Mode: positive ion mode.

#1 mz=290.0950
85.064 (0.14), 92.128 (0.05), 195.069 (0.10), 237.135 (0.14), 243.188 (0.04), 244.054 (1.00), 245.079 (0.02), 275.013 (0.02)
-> Losses from the precursor: C2H6O to 244.054. Candidate ion formulas, none certain: C16H17ClNO2+ 0.49. It comes off at 17.7 min.

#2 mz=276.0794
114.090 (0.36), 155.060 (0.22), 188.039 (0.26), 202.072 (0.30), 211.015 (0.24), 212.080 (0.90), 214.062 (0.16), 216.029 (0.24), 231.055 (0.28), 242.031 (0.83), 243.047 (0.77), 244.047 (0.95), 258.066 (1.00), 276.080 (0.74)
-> [M+H]+ of C13H13N3O2S; best candidate, uncertain: Collismycin A, COc1cc(-c2ccccn2)nc(C=NO)c1SC. (p = 0.54). It comes off at 17.8 min.
Chance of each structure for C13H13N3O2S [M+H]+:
Collismycin A, COc1cc(-c2ccccn2)nc(C=NO)c1SC, p=0.54
not listed, p=0.46
Fragment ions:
155.060 C10H7N2+ (C3H7NO2S lost)
212.080 C12H10N3O+ (CH4OS lost)
214.062 C11H8N3O2+ (C2H6S lost)
258.066 C13H12N3OS+ (H2O lost)
276.080 C13H14N3O2S+ (precursor)

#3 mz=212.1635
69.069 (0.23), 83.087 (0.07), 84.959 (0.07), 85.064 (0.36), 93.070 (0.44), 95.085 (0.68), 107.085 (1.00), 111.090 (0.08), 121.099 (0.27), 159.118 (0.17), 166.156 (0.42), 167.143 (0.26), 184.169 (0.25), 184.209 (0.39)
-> Best ion formula, uncertain: C12H22NO2+. (p = 0.70). It comes off at 17.9 min.
Fragment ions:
69.069 C5H9+ (C7H13NO2 lost)
85.064 C5H9O+ (C7H13NO lost)
93.070 C7H9+ (C5H13NO2 lost)
95.085 C7H11+ (C5H11NO2 lost)
107.085 C8H11+ (C4H11NO2 lost)
159.118 C12H15+ (2 H2O + NH3 lost)
167.143 C11H19O+ (CH3NO lost)
184.169 C11H22NO+ (CO lost)

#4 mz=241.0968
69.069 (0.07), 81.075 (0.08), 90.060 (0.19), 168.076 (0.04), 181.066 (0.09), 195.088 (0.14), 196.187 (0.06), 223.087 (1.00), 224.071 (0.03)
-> C14H13N2O2+; most likely C14H12N2O2 as [M+H]+. No structure assigned. (p = 0.90). It comes off at 18.0 min.
Chance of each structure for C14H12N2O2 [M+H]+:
O=C(O)CCc1nccc2c1[nH]c1ccccc12, p=0.45
not listed, p=0.55
Fragment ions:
181.066 C13H9O+ (CH4N2O lost)
223.087 C14H11N2O+ (H2O lost)

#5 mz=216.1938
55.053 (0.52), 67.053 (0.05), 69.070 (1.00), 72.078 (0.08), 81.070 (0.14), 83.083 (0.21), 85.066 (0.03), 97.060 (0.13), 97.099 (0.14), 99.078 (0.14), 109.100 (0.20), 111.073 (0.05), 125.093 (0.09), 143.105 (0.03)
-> Best ion formula, uncertain: C12H26NO2+. This scan alone may not settle the call. (p = 0.86). It comes off at 18.2 min.
Fragment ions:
55.053 C4H7+ (C8H19NO2 lost)
67.053 C5H7+ (C7H19NO2 lost)
69.070 C5H9+ (C7H17NO2 lost)
81.070 C6H9+ (C6H17NO2 lost)
109.100 C8H13+ (C4H13NO2 lost)

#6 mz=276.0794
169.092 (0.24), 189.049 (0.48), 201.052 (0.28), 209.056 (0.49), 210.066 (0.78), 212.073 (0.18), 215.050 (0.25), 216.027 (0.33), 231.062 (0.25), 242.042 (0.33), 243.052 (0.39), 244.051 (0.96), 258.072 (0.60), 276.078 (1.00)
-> Likely Collismycin A, COc1cc(-c2ccccn2)nc(C=NO)c1SC (C13H13N3O2S, [M+H]+). (p = 0.83). It comes off at 18.2 min.
Chance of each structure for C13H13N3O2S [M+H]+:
Collismycin A, COc1cc(-c2ccccn2)nc(C=NO)c1SC, p=0.83
not listed, p=0.17
Fragment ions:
189.049 C10H9N2S+ (C3H5NO2 lost)
210.066 C12H8N3O+ (CH6OS lost)
244.051 C12H10N3OS+ (CH4O lost)
258.072 C13H12N3OS+ (H2O lost)
276.078 C13H14N3O2S+ (precursor)

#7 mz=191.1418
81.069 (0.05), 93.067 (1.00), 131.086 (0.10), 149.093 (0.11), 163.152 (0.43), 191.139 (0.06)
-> Best ion formula, uncertain: C13H19O+. This ion alone may not settle the call. Some main peaks are unassigned, so the spectrum may be mixed. It comes off at 18.4 min.

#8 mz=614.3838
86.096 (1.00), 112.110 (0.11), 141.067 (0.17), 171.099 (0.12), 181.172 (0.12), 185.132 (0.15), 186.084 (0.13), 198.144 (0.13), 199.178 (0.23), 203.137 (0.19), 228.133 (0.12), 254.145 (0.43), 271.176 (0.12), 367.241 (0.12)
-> Fragments with one fitting formula: 112.110 C7H14N+, 86.096 C5H12N+. Commonly read as 86.096 (leucine or isoleucine immonium), though other structures fit. It comes off at 18.5 min.

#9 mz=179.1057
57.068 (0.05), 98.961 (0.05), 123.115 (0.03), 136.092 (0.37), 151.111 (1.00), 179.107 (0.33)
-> C11H15O2+; most likely C11H14O2 as [M+H]+. No structure assigned. (p = 0.89). It comes off at 18.6 min.
Chance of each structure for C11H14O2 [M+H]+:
4-methoxy-2,3,6-trimethylbenzaldehyde, COc1cc(C)c(C=O)c(C)c1C, p=0.26
(2,3,5,6-tetramethylphenyl) formate, Cc1cc(C)c(C)c(OC=O)c1C, p=0.05
4-hydroxy-2,3,5,6-tetramethylbenzaldehyde, Cc1c(C)c(C=O)c(C)c(C)c1O, p=0.05
not listed, p=0.64
Fragment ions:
57.068 C4H9+ (C7H6O2 lost)
151.111 C10H15O+ (CO lost)
179.107 C11H15O2+ (precursor)

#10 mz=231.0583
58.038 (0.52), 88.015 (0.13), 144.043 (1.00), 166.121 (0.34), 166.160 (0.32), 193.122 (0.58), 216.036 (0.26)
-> Best ion formula, uncertain: C12H11N2OS+. This scan alone may not settle the call. Some main peaks are unassigned, so the spectrum may be mixed. It comes off at 18.7 min.

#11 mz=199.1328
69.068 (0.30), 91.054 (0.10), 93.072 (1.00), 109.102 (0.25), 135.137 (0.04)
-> Best ion formula, uncertain: C11H19O3+. This scan alone may not settle the call. Some main peaks are unassigned, so the spectrum may be mixed. It comes off at 18.8 min.

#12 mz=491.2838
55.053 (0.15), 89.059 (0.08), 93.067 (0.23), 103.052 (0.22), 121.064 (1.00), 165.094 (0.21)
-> Fragments with one fitting formula: 89.059 C4H9O2+, 55.053 C4H7+. It comes off at 18.8 min.

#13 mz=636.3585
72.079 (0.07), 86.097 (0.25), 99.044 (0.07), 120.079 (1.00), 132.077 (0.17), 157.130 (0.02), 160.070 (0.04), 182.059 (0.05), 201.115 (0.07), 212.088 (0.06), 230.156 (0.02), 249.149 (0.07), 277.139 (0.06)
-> Fragments with one fitting formula: 86.097 C5H12N+, 72.079 C4H10N+. Commonly read as 86.097 (leucine or isoleucine immonium), though other structures fit. It comes off at 18.9 min.

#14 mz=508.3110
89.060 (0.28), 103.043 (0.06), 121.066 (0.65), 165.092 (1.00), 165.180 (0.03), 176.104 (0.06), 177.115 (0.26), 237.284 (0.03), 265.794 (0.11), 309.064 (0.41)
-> Fragments with one fitting formula: 89.060 C4H9O2+. Commonly read as 89.060 (polyethylene glycol unit), though other structures fit. Candidate ion formulas, none certain: C28H46NO5S+ 0.10. It comes off at 18.9 min.

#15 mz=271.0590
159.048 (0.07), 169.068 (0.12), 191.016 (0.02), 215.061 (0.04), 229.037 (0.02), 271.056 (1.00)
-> Best ion formula, uncertain: C15H11O5+. This scan alone may not settle the call. It comes off at 19.1 min.

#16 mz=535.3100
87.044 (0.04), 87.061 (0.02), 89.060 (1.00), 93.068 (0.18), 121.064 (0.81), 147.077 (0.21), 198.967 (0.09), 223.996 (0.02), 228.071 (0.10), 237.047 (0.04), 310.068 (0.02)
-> [M+H]+ of C26H46O11; best candidate, uncertain: OCCOCCOCCOCCOCCOCCOCCOCCOCCOCCOc1ccccc1. (p = 0.68). It comes off at 19.2 min.
Chance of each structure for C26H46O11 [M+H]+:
OCCOCCOCCOCCOCCOCCOCCOCCOCCOCCOc1ccccc1, p=0.68
not listed, p=0.32
Fragment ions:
89.060 C4H9O2+
121.064 C8H9O+

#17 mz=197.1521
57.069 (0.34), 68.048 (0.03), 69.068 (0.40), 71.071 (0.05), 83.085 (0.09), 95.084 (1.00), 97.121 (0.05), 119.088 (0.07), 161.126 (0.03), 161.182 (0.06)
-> Best ion formula, uncertain: C12H21O2+. (p = 0.78). It comes off at 19.2 min.
Chance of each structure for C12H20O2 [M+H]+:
Linalyl acetate, C=CC(C)(CCC=C(C)C)OC(C)=O, p=0.27
Myrtanyl acetate, CC(=O)OCC1CCC2CC1C2(C)C, p=0.04
not listed, p=0.69
Fragment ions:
57.069 C4H9+ (C8H12O2 lost)
69.068 C5H9+ (C7H12O2 lost)
83.085 C6H11+ (C6H10O2 lost)
95.084 C7H11+ (C5H10O2 lost)

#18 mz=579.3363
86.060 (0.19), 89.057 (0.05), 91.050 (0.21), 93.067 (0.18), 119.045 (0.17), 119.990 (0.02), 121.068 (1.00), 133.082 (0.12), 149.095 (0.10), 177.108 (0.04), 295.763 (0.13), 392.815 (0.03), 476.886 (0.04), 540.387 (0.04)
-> Ion formula C28H51O12+; adduct and structure open. This ion alone may not settle the call. Some main peaks are unassigned, so the spectrum may be mixed. It comes off at 19.5 min.

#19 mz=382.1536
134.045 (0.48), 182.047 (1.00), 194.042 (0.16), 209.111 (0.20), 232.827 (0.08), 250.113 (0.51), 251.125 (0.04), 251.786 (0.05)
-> Likely CSc1nc(NCC=C(C)C)c2ncn(C3OC(CO)C(O)C3O)c2n1 (C16H23N5O4S, [M+H]+). (p = 0.74). It comes off at 19.5 min.
Chance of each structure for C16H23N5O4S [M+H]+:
CSc1nc(NCC=C(C)C)c2ncn(C3OC(CO)C(O)C3O)c2n1, p=0.74
not listed, p=0.26
Fragment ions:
209.111 C11H17N2S+ (C5H7N3O4 lost)
250.113 C11H16N5S+ (piece *n1cnc2c(NCC=C(C)C)nc(SC)nc21)

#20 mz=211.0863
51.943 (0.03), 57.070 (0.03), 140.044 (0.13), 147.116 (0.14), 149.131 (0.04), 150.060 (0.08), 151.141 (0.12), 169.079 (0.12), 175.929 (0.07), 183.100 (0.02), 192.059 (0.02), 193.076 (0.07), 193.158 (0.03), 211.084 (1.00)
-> Best ion formula, uncertain: C13H11N2O+. This scan alone may not settle the call. It comes off at 19.6 min.

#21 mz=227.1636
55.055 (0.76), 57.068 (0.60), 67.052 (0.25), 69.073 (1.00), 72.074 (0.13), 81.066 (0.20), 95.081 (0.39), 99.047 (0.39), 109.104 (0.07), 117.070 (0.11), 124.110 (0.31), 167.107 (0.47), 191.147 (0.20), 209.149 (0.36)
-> Best ion formula, uncertain: C13H23O3+. It comes off at 19.9 min.

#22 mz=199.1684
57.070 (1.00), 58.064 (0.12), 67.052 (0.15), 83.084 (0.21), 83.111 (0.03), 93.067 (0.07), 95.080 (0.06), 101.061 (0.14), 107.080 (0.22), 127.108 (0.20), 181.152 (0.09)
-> Best ion formula, uncertain: C12H23O2+. (p = 0.66). It comes off at 20.0 min.
Chance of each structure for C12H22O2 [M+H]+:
4-tert-Butylcyclohexyl acetate, CC(=O)OC1CCC(C(C)(C)C)CC1, p=0.15
not listed, p=0.85
Fragment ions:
57.070 C4H9+ (C8H14O2 lost)
83.084 C6H11+ (C6H12O2 lost)
101.061 C5H9O2+ (C7H14 lost)

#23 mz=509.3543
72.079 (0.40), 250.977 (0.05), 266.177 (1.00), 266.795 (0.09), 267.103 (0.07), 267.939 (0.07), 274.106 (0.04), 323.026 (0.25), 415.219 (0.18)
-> Best ion formula, uncertain: C26H50N2NaO6+. This ion alone may not settle the call. (p = 0.74). It comes off at 20.1 min.
Fragment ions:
72.079 C4H10N+
266.177 C15H24NO3+

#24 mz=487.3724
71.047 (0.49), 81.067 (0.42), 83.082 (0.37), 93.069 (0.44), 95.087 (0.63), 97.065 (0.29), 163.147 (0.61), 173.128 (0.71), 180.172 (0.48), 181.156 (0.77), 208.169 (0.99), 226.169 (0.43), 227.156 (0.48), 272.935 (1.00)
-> Best ion formula, uncertain: C26H51N2O6+. This scan alone may not settle the call. (p = 0.78). It comes off at 20.1 min.
Chance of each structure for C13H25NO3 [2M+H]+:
13-amino-13-oxotridecanoic acid, NC(=O)CCCCCCCCCCCC(=O)O (in silico), p=0.13
not listed, p=0.87
Fragment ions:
93.069 C7H9+
95.087 C7H11+
97.065 C6H9O+
163.147 C12H19+
173.128 C8H17N2O2+
180.172 C12H22N+
208.169 C13H22NO+
227.156 C15H19N2+

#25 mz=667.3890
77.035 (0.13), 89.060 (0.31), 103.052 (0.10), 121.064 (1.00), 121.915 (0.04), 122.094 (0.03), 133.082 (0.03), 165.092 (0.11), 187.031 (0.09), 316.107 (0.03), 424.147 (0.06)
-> [M+H]+ of C32H58O14; best candidate, uncertain: OCCOCCOCCOCCOCCOCCOCCOCCOCCOCCOCCOCCOCCOc1ccccc1. (p = 0.67). It comes off at 20.1 min.
Chance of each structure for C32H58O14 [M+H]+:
OCCOCCOCCOCCOCCOCCOCCOCCOCCOCCOCCOCCOCCOc1ccccc1, p=0.67
not listed, p=0.33
Fragment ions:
89.060 C4H9O2+
103.052 C8H7+
121.064 C8H9O+
165.092 C10H13O2+

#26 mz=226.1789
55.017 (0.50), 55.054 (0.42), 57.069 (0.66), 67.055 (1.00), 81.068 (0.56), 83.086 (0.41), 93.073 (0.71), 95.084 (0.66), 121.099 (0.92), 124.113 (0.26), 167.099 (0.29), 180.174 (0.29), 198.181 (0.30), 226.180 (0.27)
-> Best ion formula, uncertain: C13H24NO2+. (p = 0.68). It comes off at 20.1 min.
Fragment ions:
55.017 C3H3O+ (C10H21NO lost)
55.054 C4H7+ (C9H17NO2 lost)
57.069 C4H9+ (C9H15NO2 lost)
67.055 C5H7+ (C8H17NO2 lost)
81.068 C6H9+ (C7H15NO2 lost)
83.086 C6H11+ (C7H13NO2 lost)
95.084 C7H11+ (C6H13NO2 lost)
121.099 C9H13+ (C4H11NO2 lost)
124.113 C8H14N+ (C5H10O2 lost)
180.174 C12H22N+ (CH2O2 lost)
226.180 C13H24NO2+ (precursor)

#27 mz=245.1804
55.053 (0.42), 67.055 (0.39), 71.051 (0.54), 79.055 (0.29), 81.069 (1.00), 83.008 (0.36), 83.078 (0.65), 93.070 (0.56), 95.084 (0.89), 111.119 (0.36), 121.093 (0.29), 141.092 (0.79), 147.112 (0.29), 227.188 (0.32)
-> Fragments with one fitting formula: 67.055 C5H7+. It comes off at 20.3 min.

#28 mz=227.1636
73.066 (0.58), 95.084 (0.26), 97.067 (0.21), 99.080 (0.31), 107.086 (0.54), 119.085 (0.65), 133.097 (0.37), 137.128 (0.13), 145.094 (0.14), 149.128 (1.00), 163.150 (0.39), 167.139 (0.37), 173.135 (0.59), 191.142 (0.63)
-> Best ion formula, uncertain: C13H23O3+. This scan alone may not settle the call. It comes off at 20.6 min.

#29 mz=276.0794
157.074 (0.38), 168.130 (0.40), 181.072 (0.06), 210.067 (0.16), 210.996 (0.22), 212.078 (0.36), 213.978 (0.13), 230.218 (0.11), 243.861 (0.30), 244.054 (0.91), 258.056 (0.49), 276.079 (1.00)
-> Best ion formula, uncertain: C13H14N3O2S+. This scan alone may not settle the call. It comes off at 20.7 min.

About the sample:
Species: Streptomyces sp.
Mass spectrometer: 6530A Q-TOF LC/MS
Study design: Extracts of environmental Streptomyces and Nocardia actinobacterial isolates from Mexico were profiled by LC-MS/MS for natural products discovery. The design is a survey of isolates without treatment groups.
Sample metadata: latitude and longitude as deposited: 26.59 N, 102.03 W
Dataset: Mexican Actinobacterial Isolates
